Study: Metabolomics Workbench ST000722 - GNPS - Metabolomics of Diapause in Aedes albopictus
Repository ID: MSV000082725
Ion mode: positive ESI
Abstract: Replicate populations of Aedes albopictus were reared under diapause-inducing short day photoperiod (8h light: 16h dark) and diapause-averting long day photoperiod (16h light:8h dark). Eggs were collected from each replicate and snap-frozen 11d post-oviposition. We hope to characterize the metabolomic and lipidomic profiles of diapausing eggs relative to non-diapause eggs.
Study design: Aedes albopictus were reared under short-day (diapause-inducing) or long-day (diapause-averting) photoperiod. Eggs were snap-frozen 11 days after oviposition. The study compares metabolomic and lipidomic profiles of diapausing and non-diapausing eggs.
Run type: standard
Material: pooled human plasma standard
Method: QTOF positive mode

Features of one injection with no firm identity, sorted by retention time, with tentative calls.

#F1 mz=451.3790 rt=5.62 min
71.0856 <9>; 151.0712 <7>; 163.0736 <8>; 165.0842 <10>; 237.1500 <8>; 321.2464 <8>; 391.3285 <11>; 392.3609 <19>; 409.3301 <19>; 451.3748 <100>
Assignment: Small ions: 71.0856 C5H11+. Formula: undetermined. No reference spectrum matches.

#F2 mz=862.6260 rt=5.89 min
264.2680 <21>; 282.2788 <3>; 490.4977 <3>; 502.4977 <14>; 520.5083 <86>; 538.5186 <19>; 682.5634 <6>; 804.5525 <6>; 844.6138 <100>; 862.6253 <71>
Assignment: Tentatively the lipid Hex2Cer 34:1;O2 (C46H87NO13, [M+H]+).
Annotated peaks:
862.6253 C46H88NO13+ (precursor)
844.6138 C46H86NO12+ loss of H2O
682.5634 C40H76NO7+
538.5186 C34H68NO3+
520.5083 C34H66NO2+
502.4977 C34H64NO+
264.2680 C18H34N+

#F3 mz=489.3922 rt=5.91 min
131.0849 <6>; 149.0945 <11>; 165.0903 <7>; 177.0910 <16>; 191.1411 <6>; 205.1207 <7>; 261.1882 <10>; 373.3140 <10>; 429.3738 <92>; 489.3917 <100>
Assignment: Small ions: 131.0849 C10H11+. Formula: undetermined. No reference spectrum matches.

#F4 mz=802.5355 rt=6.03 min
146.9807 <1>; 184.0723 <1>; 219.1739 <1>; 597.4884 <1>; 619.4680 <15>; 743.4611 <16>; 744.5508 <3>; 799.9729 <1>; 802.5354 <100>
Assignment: Likely the lipid PC 36:5 (C44H78NO8P, [M+Na]+).
Annotated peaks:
802.5354 C44H78NNaO8P+ (precursor)
743.4611 C41H69NaO8P+ loss of C3H9N
597.4884 C39H65O4+
219.1739 C15H23O+
146.9807 C2H5NaO4P+

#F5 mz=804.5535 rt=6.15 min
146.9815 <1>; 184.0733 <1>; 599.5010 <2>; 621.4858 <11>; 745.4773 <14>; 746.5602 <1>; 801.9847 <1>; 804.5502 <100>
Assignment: Ion C44H80NNaO8P+, likely [M+Na]+ of C44H80NO8P; structure open.
Annotated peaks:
804.5502 C44H80NNaO8P+ (precursor)
745.4773 C41H71NaO8P+ loss of C3H9N
146.9815 C2H5NaO4P+

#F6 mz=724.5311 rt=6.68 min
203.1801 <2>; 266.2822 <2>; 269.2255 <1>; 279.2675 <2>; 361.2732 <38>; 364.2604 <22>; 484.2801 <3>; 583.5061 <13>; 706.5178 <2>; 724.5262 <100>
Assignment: Tentatively the lipid PE O-36:5 (C41H74NO7P, [M+H]+).
Annotated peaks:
724.5262 C41H75NO7P+ (precursor)
706.5178 C41H73NO6P+ loss of H2O
583.5061 C39H67O3+
484.2801 C25H43NO6P+
364.2604 C18H39NO4P+
361.2732 C23H37O3+
279.2675 C19H35O+
203.1801 C15H23+

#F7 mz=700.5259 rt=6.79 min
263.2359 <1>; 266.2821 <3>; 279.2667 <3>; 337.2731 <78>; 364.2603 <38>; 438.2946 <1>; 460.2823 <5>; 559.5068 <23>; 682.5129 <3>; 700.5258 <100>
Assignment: Tentatively the lipid PE O-34:3 (C39H74NO7P, [M+H]+).
Annotated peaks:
700.5258 C39H75NO7P+ (precursor)
559.5068 C37H67O3+
460.2823 C23H43NO6P+
364.2603 C18H39NO4P+
337.2731 C21H37O3+

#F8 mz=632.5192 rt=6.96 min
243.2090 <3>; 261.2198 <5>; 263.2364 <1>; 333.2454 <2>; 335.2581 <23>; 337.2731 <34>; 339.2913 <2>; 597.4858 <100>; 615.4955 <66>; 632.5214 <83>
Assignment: Ranked ion formulas (unconfirmed): C34H70N3O7+ (91% of fragment height). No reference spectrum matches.

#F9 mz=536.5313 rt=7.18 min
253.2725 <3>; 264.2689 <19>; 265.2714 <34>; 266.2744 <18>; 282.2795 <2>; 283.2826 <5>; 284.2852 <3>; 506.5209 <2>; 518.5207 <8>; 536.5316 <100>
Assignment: Tentative composition C35H68NO2+. What was isolated is the M+2 isotope of that ion.

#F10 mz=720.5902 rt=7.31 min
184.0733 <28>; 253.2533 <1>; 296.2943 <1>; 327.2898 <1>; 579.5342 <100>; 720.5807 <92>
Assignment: Ranked ion formulas (unconfirmed): C40H83NO7P+ (100% of fragment height); C47H78NO4+ (100% of fragment height). The first would be C40H82NO7P as [M+H]+. Under C40H83NO7P+: fragment formulas: 579.5342 C37H71O4+, 184.0733 C5H15NO4P+. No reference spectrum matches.

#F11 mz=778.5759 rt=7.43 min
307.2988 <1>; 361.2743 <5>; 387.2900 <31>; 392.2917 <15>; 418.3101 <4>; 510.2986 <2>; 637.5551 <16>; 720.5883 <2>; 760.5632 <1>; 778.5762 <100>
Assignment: Tentatively the lipid PE O-40:6 (C45H80NO7P, [M+H]+).
Annotated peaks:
778.5762 C45H81NO7P+ (precursor)
760.5632 C45H79NO6P+ loss of H2O
637.5551 C43H73O3+
510.2986 C27H45NO6P+
418.3101 C29H40NO+
392.2917 C20H43NO4P+
387.2900 C25H39O3+
361.2743 C23H37O3+

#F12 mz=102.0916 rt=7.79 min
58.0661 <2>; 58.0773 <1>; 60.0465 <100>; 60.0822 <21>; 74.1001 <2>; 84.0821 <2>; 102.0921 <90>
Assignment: Tentative composition C5H12NO+.

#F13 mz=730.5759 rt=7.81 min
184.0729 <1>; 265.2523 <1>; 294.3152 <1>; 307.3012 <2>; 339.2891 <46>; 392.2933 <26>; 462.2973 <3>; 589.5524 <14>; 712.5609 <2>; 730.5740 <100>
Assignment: Tentatively the lipid PE O-36:2 (C41H80NO7P, [M+H]+).
Annotated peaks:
730.5740 C41H81NO7P+ (precursor)
589.5524 C39H73O3+
462.2973 C23H45NO6P+
339.2891 C21H39O3+

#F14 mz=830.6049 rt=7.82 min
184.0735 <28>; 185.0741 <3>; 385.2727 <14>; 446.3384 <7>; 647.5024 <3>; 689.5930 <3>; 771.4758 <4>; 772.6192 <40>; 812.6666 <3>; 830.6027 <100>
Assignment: Composition C49H85NO7P+; not identified further. Class: Glycerophospholipids.
Annotated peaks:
830.6027 C49H85NO7P+ (precursor)
446.3384 C24H49NO4P+
184.0735 C5H15NO4P+

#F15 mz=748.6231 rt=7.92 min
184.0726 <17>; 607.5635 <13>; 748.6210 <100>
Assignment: Ion C42H87NO7P+, likely [M+H]+ of C42H86NO7P; structure open.
Annotated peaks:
748.6210 C42H87NO7P+ (precursor)
607.5635 C39H75O4+
184.0726 C5H15NO4P+

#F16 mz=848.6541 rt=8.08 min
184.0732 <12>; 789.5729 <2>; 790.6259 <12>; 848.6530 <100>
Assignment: Tentative composition C50H91NO7P+.
Annotated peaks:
848.6530 C50H91NO7P+ (precursor)
790.6259 C48H87O6P+•
184.0732 C5H15NO4P+

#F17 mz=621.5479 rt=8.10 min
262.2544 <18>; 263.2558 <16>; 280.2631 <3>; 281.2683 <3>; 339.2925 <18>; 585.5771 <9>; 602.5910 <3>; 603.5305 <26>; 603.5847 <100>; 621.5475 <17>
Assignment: Tentative composition C39H73O5+. Much of the strong signal is not assigned to this ion.

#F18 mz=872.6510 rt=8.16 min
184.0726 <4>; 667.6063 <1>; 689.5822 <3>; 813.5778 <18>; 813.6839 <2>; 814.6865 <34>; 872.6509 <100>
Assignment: Composition C50H92NNaO7P+; not identified further.

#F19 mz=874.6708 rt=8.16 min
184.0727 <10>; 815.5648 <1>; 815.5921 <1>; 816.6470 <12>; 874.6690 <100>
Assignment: Tentative composition C52H93NO7P+.

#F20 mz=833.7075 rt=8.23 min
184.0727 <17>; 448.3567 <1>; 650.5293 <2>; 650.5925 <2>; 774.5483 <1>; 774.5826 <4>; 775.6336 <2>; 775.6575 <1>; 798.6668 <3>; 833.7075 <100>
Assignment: Ion C47H98N2O7P+, likely [M+H]+ of C47H97N2O7P; structure open.
Annotated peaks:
833.7075 C47H98N2O7P+ (precursor)
775.6575 C45H92O7P+ loss of C2H6N2
775.6336 C43H88N2O7P+ loss of C4H10
184.0727 C5H15NO4P+

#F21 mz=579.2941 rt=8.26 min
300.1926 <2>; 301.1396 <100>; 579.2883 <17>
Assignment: Tentative composition C32H44NaO8+. This scan alone may not settle the call.
Annotated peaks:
579.2883 C32H44NaO8+ (precursor)
301.1396 C16H22NaO4+

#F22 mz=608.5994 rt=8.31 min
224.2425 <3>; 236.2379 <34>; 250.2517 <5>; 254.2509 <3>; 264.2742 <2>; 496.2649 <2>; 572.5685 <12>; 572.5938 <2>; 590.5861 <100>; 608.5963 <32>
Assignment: Tentatively the lipid Cer 39:1;O2 (C39H77NO3, [M+H]+).
Annotated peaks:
608.5963 C39H78NO3+ (precursor)
590.5861 C39H76NO2+ loss of H2O
250.2517 C17H32N+
236.2379 C16H30N+

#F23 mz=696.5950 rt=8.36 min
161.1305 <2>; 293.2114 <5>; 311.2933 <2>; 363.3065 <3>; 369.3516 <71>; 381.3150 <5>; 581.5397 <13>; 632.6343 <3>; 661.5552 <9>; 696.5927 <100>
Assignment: Likely the lipid CE 18:3;O2 (C45H74O4, [M+NH4]+).
Annotated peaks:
696.5927 C45H78NO4+ (precursor)
661.5552 C45H73O3+ loss of H2O + NH3
381.3150 C27H41O+
369.3516 C27H45+
293.2114 C18H29O3+

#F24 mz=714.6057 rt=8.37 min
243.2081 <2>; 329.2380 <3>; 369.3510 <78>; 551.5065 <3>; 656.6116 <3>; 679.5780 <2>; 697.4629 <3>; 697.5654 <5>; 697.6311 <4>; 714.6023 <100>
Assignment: Tentatively the lipid CE 18:2;O3 (C45H76O5, [M+NH4]+).
Annotated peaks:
714.6023 C45H80NO5+ (precursor)
369.3510 C27H45+

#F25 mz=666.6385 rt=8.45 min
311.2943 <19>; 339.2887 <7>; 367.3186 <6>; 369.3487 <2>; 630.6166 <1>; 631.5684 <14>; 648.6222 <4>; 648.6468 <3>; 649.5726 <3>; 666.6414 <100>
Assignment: Composition C42H84NO4+; not identified further.

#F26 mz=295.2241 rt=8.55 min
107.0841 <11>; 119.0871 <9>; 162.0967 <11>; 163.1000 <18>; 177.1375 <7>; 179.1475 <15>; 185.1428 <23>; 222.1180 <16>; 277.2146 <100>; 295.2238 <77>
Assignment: Losses from the precursor: H2O to 277.2146. Formula: undetermined. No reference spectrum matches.

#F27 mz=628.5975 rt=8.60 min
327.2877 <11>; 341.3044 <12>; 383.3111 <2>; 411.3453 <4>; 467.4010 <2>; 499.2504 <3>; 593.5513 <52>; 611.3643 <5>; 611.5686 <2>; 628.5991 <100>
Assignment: Tentative composition C40H79NNaO2+. This ion alone may not settle the call.

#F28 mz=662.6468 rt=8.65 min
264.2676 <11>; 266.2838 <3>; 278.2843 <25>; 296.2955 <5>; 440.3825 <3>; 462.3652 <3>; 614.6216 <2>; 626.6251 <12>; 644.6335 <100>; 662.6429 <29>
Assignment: Tentatively the lipid Cer 43:2;O2 (C43H83NO3, [M+H]+).
Annotated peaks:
662.6429 C43H84NO3+ (precursor)
644.6335 C43H82NO2+ loss of H2O
626.6251 C43H80NO+ loss of 2 H2O
296.2955 C19H38NO+
278.2843 C19H36N+
264.2676 C18H34N+

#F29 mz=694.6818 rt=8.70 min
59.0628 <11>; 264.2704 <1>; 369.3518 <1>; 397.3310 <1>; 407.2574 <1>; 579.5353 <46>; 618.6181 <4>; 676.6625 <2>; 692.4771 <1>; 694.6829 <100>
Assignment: Reads as inorganic or metal-containing ion.

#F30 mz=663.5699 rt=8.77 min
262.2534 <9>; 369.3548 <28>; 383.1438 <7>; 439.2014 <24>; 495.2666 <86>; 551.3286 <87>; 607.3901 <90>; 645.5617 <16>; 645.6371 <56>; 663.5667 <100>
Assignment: Tentative composition C45H75O3+. This ion alone may not settle the call.
